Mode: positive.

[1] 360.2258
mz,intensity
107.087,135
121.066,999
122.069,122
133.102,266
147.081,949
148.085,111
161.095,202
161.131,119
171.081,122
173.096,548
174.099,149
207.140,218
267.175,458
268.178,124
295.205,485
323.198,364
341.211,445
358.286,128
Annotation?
Small ions: 133.102 C10H13+, 121.066 C8H9O+. Elutes at 4.2 min.

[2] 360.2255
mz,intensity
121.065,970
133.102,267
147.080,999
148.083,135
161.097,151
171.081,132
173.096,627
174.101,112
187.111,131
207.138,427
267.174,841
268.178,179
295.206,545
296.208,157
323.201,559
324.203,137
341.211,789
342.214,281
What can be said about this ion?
Small ions: 133.102 C10H13+, 121.065 C8H9O+. Elutes at 4.2 min.

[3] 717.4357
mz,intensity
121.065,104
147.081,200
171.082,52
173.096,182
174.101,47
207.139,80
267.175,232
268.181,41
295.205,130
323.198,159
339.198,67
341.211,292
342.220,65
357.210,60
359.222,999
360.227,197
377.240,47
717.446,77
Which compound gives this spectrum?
Ion formula probably C44H61O8+. Elutes at 4.2 min.
Peak assignments: m/z 717.446 precursor | m/z 359.222 C22H31O4+ | m/z 341.211 C22H29O3+ | m/z 295.205 C21H27O+ | m/z 267.175 C19H23O+ | m/z 207.139 C13H19O2+ | m/z 173.096 C12H13O+ | m/z 147.081 C10H11O+ | m/z 121.065 C8H9O+

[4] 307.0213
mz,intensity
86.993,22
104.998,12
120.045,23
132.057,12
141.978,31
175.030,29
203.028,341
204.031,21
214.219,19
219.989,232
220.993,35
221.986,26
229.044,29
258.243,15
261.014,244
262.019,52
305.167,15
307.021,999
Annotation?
Tentatively O=C(O)C1CSC(c2csc(-c3ccccc3O)n2)=N1 (C13H10N2O3S2, [M+H]+). Likely class: Carboxylic acids and derivatives. Elutes at 4.2 min.
Peak assignments: m/z 307.021 precursor | m/z 229.044 C12H9N2OS+ (loss of CH2O2S) | m/z 219.989 C10H6NOS2+ (loss of C3H5NO2) | m/z 203.028 C10H7N2OS+ | m/z 141.978 C5H4NS2+ | m/z 120.045 C7H6NO+
Possible structures for C13H10N2O3S2 [M+H]+ (probability): 0.51 O=C(O)C1CSC(c2csc(-c3ccccc3O)n2)=N1 | 0.06 C=COc1ccc2nc(C3=NC(C(=O)O)CS3)sc2c1 | 0.03 O=C(O)C1CSC(C=Cc2nc3ccc(O)cc3s2)=N1 | 0.40 other

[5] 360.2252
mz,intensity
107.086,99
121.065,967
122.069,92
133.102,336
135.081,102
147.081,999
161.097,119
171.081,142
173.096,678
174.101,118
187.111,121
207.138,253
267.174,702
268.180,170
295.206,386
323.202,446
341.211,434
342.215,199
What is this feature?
Small ions: 135.081 C9H11O+, 133.102 C10H13+, 121.065 C8H9O+, 107.086 C8H11+. Elutes at 4.2 min.

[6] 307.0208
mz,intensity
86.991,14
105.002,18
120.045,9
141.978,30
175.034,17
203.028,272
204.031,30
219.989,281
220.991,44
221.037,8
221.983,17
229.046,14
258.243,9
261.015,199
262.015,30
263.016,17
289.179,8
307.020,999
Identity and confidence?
Tentatively O=C(O)C1CSC(c2csc(-c3ccccc3O)n2)=N1 (C13H10N2O3S2, [M+H]+). Elutes at 4.2 min.
Peak assignments: m/z 307.020 precursor | m/z 261.015 C12H9N2OS2+ (loss of CH2O2) | m/z 219.989 C10H6NOS2+ (loss of C3H5NO2) | m/z 203.028 C10H7N2OS+ | m/z 175.034 C9H7N2S+ | m/z 141.978 C5H4NS2+ | m/z 86.991 C3H3OS+
Possible structures for C13H10N2O3S2 [M+H]+ (probability): 0.53 O=C(O)C1CSC(c2csc(-c3ccccc3O)n2)=N1 | 0.06 C=COc1ccc2nc(C3=NC(C(=O)O)CS3)sc2c1 | 0.03 O=C(O)C1CSC(C=Cc2nc3ccc(O)cc3s2)=N1 | 0.38 other

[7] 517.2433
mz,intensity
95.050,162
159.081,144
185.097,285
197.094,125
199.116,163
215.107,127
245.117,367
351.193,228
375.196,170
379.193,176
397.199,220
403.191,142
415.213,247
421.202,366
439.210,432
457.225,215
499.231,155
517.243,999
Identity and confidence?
Ion formula probably C28H37O9+. A better scan would help confirm this. Elutes at 4.3 min.

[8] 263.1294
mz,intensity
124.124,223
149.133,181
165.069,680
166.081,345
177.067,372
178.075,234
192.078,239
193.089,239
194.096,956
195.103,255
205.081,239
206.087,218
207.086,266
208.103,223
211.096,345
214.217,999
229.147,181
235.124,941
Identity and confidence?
Small ions: 149.133 C11H17+. Elutes at 4.3 min.

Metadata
Organism: Homo sapiens
Mass spectrometer: maXis impact HD
Method: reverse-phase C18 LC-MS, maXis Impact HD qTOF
Material: stool (fecal swab)
Extract: 90% ethanol-water
Project: American Gut Phase 1 - Metabolomics
Tags: human, stool, fecal, metabolome
